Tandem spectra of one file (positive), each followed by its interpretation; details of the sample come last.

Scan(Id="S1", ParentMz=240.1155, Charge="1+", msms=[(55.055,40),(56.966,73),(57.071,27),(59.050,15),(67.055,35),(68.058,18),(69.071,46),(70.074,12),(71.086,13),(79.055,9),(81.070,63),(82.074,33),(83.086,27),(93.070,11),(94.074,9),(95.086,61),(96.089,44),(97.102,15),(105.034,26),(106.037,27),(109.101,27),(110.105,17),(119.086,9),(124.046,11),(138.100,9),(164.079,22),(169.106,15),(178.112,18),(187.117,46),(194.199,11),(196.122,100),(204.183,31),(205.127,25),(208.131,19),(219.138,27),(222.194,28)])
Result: Low-mass fragments fit 119.086 C9H11+, 109.101 C8H13+, 97.102 C7H13+, 95.086 C7H11+, 93.070 C7H9+, 83.086 C6H11+, 81.070 C6H9+, 79.055 C6H7+, 71.086 C5H11+, 69.071 C5H9+, 67.055 C5H7+, 59.050 C3H7O+, 57.071 C4H9+, 55.055 C4H7+. Elutes at 368 s.

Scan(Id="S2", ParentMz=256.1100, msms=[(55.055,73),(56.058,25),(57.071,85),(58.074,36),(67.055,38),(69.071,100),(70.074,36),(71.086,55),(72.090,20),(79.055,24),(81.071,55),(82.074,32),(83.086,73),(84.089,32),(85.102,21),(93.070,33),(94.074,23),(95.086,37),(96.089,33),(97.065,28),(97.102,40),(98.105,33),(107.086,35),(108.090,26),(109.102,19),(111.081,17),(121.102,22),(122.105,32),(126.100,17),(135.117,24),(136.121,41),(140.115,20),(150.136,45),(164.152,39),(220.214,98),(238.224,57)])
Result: Ion formula probably C13H19ClNO2+. This scan alone may not settle the call. Elutes at 377 s.
Annotated peaks: 55.055 C4H7+; 57.071 C4H9+ (C9H10ClNO2 lost); 67.055 C5H7+ (C8H12ClNO2 lost); 69.071 C5H9+ (C8H10ClNO2 lost); 71.086 C5H11+ (C8H8ClNO2 lost); 79.055 C6H7+ (C7H12ClNO2 lost); 81.071 C6H9+ (C7H10ClNO2 lost); 83.086 C6H11+ (C7H8ClNO2 lost); 85.102 C6H13+ (C7H6ClNO2 lost); 93.070 C7H9+ (C6H10ClNO2 lost); 95.086 C7H11+ (C6H8ClNO2 lost); 97.065 C6H9O+ (C7H10ClNO lost); 97.102 C7H13+ (C6H6ClNO2 lost); 107.086 C8H11+ (C5H8ClNO2 lost); 109.102 C8H13+ (C5H6ClNO2 lost); 111.081 C7H11O+ (C6H8ClNO lost); 135.117 C10H15+ (C3H4ClNO2 lost)

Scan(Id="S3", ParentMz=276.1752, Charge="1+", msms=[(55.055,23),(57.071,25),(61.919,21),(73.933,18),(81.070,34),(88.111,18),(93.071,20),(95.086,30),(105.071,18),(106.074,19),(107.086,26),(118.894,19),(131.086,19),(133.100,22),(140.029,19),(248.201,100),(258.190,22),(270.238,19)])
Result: Ion formula probably C20H22N+. This scan alone may not settle the call. Elutes at 396 s.

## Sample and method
Source given for the study: chemicals
MS platform: Q Exactive Plus
Time: 45 min
Setting: Metal surface
Dose: 50 uM
Material: carnitine
Project: Swabbing Project Massive Documents data
Tags: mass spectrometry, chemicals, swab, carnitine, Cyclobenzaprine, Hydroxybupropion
